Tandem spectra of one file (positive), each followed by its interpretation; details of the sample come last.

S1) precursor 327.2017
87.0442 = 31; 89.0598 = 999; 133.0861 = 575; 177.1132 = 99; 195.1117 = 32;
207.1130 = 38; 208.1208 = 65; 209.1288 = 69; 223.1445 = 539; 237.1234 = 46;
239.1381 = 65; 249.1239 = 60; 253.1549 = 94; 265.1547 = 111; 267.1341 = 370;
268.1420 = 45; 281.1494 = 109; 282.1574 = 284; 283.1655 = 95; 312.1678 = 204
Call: By mass alone: 133.0861 C6H13O3+, 89.0598 C4H9O2+. Often a marker: 133.0861 (polyethylene glycol unit), 89.0598 (polyethylene glycol unit); isomers are possible. Elutes at 3.2 min.

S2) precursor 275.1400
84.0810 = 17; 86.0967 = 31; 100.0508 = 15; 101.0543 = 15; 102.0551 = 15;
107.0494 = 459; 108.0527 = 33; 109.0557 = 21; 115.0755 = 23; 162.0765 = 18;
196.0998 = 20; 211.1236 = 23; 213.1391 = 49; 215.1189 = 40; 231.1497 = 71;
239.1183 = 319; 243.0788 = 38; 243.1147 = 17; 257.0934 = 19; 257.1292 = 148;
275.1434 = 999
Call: Reads as calcium adduct ion (CaC9H23N4O3+). Elutes at 3.2 min.

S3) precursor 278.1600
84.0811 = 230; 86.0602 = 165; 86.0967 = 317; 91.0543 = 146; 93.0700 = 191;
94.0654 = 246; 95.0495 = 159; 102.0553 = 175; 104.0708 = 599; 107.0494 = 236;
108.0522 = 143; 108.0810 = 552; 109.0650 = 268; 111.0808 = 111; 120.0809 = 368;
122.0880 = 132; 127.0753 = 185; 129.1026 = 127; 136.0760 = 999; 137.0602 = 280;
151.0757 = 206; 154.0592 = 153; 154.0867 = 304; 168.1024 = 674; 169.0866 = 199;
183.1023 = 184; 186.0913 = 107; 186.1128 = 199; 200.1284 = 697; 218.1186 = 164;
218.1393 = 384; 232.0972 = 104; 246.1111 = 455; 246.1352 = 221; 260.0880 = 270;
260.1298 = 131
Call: Likely formula C12H23NO6 ([M+H]+, ion C12H24NO6+). A better scan would help confirm this. Elutes at 3.3 min.
Peak formulas, by exact mass: 84.0811 C5H10N+ | 86.0602 C4H8NO+ | 86.0967 C5H12N+ | 91.0543 C7H7+ | 93.0700 C7H9+ | 94.0654 C6H8N+ | 95.0495 C6H7O+ | 102.0553 C4H8NO2+ | 104.0708 C4H10NO2+ | 107.0494 C7H7O+ | 108.0810 C7H10N+ | 109.0650 C7H9O+ | 111.0808 C7H11O+ | 120.0809 C8H10N+ | 127.0753 C7H11O2+ | 136.0760 C8H10NO+ | 137.0602 C8H9O2+ | 151.0757 C9H11O2+ | 168.1024 C9H14NO2+ | 169.0866 C9H13O3+ | 183.1023 C10H15O3+ loss of C2H9NO3 | 186.1128 C9H16NO3+ loss of C3H8O3 | 200.1284 C10H18NO3+ loss of C2H6O3 | 218.1393 C10H20NO4+ loss of C2H4O2

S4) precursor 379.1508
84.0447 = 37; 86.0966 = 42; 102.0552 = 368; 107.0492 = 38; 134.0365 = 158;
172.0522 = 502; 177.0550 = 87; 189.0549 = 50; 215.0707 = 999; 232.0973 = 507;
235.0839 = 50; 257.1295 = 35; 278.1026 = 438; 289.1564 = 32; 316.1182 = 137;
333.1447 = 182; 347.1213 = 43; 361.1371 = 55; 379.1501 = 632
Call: Likely formula C18H22N2O7 ([M+H]+, ion C18H23N2O7+). Likely class: Carboxylic acids and derivatives. Elutes at 3.3 min.
Peak formulas, by exact mass: 86.0966 C5H12N+ | 102.0552 C4H8NO2+ | 134.0365 C8H6O2+• | 172.0522 C11H8O2+• | 177.0550 C10H9O3+ | 189.0549 C11H9O3+ | 215.0707 C13H11O3+ | 232.0973 C13H14NO3+ | 278.1026 C14H16NO5+ | 316.1182 C17H18NO5+ loss of CH5NO2 | 333.1447 C17H21N2O5+ loss of CH2O2 | 379.1501 precursor

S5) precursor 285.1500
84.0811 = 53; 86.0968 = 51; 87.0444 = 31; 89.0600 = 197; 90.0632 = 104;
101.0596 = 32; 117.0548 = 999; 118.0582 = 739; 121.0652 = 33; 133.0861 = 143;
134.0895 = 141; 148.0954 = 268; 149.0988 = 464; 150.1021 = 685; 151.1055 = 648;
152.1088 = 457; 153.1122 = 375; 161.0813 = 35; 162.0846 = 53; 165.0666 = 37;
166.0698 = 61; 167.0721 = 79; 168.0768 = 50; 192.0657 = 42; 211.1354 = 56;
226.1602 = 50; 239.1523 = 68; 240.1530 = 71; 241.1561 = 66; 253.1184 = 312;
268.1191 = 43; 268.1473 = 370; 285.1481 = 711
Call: By mass alone: 133.0861 C6H13O3+, 89.0600 C4H9O2+, 86.0968 C5H12N+, 84.0811 C5H10N+. Often a marker: 89.0600 (polyethylene glycol unit); isomers are possible. Elutes at 3.3 min.

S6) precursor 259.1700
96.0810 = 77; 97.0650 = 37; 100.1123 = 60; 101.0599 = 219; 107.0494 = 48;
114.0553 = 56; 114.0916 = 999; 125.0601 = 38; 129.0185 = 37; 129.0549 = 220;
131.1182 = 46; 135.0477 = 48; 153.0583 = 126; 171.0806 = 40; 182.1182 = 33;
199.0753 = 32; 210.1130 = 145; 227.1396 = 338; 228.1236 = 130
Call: By mass alone: 101.0599 C5H9O2+, 100.1123 C6H14N+, 96.0810 C6H10N+. Elutes at 3.3 min.

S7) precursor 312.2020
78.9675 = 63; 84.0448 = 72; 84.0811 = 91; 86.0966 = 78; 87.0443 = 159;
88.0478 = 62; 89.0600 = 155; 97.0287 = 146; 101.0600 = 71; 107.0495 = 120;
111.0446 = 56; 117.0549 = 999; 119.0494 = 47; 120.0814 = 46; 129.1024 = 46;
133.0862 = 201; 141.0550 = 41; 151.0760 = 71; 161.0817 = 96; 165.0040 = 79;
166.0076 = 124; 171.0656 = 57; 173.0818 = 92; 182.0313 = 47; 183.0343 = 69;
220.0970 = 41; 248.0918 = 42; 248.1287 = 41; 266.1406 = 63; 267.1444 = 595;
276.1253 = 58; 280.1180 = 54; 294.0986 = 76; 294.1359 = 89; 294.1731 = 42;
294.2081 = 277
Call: Likely formula C13H26O7 ([M+NH4]+, ion C13H30NO7+). Elutes at 3.3 min.
Peak formulas, by exact mass: 87.0443 C4H7O2+ | 89.0600 C4H9O2+ | 97.0287 C5H5O2+ | 101.0600 C5H9O2+ | 107.0495 C7H7O+ | 111.0446 C6H7O2+ | 117.0549 C5H9O3+ | 119.0494 C8H7O+ | 133.0862 C6H13O3+ | 141.0550 C7H9O3+ | 151.0760 C9H11O2+ | 161.0817 C7H13O4+ | 171.0656 C8H11O4+ | 267.1444 C11H23O7+ loss of C2H7N

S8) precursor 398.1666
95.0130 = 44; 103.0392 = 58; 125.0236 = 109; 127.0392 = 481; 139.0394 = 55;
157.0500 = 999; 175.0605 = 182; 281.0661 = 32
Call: By mass alone: 157.0500 C7H9O4+, 139.0394 C7H7O3+, 127.0392 C6H7O3+, 125.0236 C6H5O3+, 103.0392 C4H7O3+. Formula candidates: C16H32NO6S2+, score 0.10. Elutes at 3.3 min.

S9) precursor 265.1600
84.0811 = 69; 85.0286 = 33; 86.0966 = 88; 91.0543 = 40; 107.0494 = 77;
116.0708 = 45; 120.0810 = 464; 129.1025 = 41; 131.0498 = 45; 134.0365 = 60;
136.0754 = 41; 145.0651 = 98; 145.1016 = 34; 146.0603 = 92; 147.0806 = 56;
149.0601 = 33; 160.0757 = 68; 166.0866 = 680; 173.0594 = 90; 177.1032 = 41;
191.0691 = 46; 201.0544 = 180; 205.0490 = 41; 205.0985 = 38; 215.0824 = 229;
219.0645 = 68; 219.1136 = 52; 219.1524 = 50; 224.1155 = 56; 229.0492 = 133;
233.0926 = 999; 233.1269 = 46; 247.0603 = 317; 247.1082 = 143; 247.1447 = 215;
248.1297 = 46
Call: By mass alone: 107.0494 C7H7O+, 86.0966 C5H12N+, 84.0811 C5H10N+. Elutes at 3.3 min.

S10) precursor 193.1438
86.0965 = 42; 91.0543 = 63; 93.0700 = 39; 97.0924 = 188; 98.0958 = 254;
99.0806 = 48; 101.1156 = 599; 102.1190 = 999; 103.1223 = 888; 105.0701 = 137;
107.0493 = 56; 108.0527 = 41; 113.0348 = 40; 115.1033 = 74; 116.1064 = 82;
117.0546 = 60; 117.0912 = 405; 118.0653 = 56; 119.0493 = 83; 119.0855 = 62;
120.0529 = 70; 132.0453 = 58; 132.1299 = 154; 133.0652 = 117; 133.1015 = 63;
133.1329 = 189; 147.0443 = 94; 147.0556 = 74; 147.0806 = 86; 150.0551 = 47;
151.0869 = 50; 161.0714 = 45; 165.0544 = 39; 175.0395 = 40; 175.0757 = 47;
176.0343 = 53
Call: The ion is C9H21O4+. A better scan would help confirm this. Much of the strong signal is not assigned to this ion. Elutes at 3.4 min.

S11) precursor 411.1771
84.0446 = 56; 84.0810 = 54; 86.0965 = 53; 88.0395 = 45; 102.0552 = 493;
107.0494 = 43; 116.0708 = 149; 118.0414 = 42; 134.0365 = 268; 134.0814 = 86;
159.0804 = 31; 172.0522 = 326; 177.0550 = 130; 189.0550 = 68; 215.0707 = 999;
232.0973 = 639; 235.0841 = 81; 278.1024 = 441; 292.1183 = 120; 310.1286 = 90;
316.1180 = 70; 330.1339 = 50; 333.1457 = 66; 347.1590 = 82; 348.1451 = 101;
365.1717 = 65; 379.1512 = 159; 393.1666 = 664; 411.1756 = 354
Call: Precursor loses H2O to 393.1666, CH4O to 379.1512. Formula candidates: C19H27N2O8+, score 0.85. If right, neutral C19H26N2O8, [M+H]+. Under C19H27N2O8+: assigned ions: 393.1666 C19H25N2O7+, 379.1512 C18H23N2O7+, 365.1717 C18H25N2O6+, 348.1451 C18H22NO6+, 333.1457 C17H21N2O5+, 330.1339 C18H20NO5+, 316.1180 C17H18NO5+, 310.1286 C15H20NO6+, 292.1183 C15H18NO5+, 278.1024 C14H16NO5+, 232.0973 C13H14NO3+, 215.0707 C13H11O3+, 189.0550 C11H9O3+, 177.0550 C10H9O3+, 134.0814 C5H12NO3+, 116.0708 C5H10NO2+, 107.0494 C7H7O+, 102.0552 C4H8NO2+, 88.0395 C3H6NO2+, 86.0965 C5H12N+, 84.0810 C5H10N+, 84.0446 C4H6NO+. Elutes at 3.4 min.

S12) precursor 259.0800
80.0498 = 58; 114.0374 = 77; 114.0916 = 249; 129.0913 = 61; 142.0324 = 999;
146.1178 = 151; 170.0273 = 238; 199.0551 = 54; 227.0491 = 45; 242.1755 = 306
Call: By mass alone: 129.0913 C7H13O2+, 80.0498 C5H6N+. Elutes at 3.5 min.

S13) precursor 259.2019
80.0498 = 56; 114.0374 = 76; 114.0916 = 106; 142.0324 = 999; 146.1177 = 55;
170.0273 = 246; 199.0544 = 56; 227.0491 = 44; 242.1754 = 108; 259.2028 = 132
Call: The ion is C13H27N2O3+. A better scan would help confirm this. Much of the strong signal is not assigned to this ion. Elutes at 3.5 min.

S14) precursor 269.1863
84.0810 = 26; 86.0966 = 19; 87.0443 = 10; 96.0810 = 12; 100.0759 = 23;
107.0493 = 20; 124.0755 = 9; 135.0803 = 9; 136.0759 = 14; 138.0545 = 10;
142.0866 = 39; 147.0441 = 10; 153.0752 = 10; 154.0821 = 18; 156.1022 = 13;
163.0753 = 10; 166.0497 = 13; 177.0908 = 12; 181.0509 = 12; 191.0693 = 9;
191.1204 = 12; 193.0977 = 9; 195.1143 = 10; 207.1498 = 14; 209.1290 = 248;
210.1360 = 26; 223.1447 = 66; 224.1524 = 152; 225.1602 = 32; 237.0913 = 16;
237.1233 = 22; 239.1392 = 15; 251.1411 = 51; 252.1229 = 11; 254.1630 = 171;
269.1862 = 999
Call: Best ion formula, uncertain: C14H25N2O3+. Elutes at 3.5 min.
Peak formulas, by exact mass: 84.0810 C5H10N+ | 86.0966 C5H12N+ | 96.0810 C6H10N+ | 100.0759 C5H10NO+ | 107.0493 C7H7O+ | 136.0759 C8H10NO+ | 142.0866 C7H12NO2+ | 147.0441 C9H7O2+ | 156.1022 C8H14NO2+ | 177.0908 C11H13O2+ loss of C3H12N2O | 207.1498 C12H19N2O+ loss of C2H6O2 | 209.1290 C11H17N2O2+ loss of C3H8O | 210.1360 C11H18N2O2+• | 223.1447 C12H19N2O2+ loss of C2H6O | 224.1524 C12H20N2O2+• | 225.1602 C12H21N2O2+ loss of C2H4O | 239.1392 C12H19N2O3+ loss of C2H6 | 254.1630 C13H22N2O3+• | 269.1862 precursor

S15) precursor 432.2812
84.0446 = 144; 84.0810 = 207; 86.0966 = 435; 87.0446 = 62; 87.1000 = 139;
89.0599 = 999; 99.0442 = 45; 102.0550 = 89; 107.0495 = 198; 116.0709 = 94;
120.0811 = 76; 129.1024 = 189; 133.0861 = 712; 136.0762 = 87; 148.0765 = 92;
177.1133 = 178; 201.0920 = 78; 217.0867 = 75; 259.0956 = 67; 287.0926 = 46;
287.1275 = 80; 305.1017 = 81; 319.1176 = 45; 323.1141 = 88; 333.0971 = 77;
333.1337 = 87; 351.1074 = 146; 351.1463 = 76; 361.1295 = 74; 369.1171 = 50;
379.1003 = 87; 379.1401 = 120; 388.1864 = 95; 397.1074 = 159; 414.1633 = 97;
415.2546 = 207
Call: Best ion formula, uncertain: C18H42NO10+. A better scan would help confirm this. Elutes at 3.5 min.
Peak formulas, by exact mass: 84.0446 C4H6NO+ | 84.0810 C5H10N+ | 86.0966 C5H12N+ | 87.0446 C4H7O2+ | 89.0599 C4H9O2+ | 99.0442 C5H7O2+ | 102.0550 C4H8NO2+ | 107.0495 C7H7O+ | 116.0709 C5H10NO2+ | 120.0811 C8H10N+ | 133.0861 C6H13O3+ | 136.0762 C8H10NO+ | 148.0765 C9H10NO+ | 177.1133 C8H17O4+ | 201.0920 C13H13O2+ | 217.0867 C13H13O3+ | 415.2546 C18H39O10+ loss of NH3

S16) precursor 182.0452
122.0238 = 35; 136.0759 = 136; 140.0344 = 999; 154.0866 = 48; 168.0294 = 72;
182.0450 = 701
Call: [M+H]+ of C8H7NO4, probably COC(=O)c1cccc(C(=O)O)n1. Likely class: Pyridines and derivatives. Elutes at 3.5 min.
Possible structures for C8H7NO4 [M+H]+ (probability): COC(=O)c1cccc(C(=O)O)n1: 71% | not listed: 29%
Peak formulas, by exact mass: 140.0344 C6H6NO3+ loss of C2H2O | 168.0294 C7H6NO4+ loss of CH2 | 182.0450 precursor

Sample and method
Source given for the study: environmental samples
Acquired on: Q Exactive
This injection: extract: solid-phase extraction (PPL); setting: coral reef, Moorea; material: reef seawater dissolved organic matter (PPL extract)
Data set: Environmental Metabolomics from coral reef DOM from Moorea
